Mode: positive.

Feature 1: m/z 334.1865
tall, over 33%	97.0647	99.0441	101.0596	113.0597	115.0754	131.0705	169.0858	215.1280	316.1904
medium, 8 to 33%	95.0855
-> Ion formula probably C15H28NO7+. The call may need more than this one scan. Confidence 0.80. Observed at 662 s.
Peaks:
m/z 95.0855 C7H11+
m/z 97.0647 C6H9O+
m/z 99.0441 C5H7O2+
m/z 101.0596 C5H9O2+
m/z 113.0597 C6H9O2+
m/z 115.0754 C6H11O2+
m/z 131.0705 C6H11O3+
m/z 169.0858 C9H13O3+
m/z 215.1280 C11H19O4+

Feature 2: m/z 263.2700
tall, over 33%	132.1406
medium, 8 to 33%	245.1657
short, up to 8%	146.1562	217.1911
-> Ion formula probably C14H35N2O2+. This scan alone may not settle the call. Some main peaks are unassigned, so the spectrum may be mixed. Observed at 657 s.

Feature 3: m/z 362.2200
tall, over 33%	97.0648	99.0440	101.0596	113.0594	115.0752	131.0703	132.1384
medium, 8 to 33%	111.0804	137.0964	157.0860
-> Low-mass fragments fit 137.0964 C9H13O+, 132.1384 C7H18NO+. Observed at 661 s.

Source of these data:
Sample origin: Homo sapiens
Instrument: LTQ Velos ETD
Material: blood plasma
Method: LC-MS/MS lipidomics, positive mode
Study: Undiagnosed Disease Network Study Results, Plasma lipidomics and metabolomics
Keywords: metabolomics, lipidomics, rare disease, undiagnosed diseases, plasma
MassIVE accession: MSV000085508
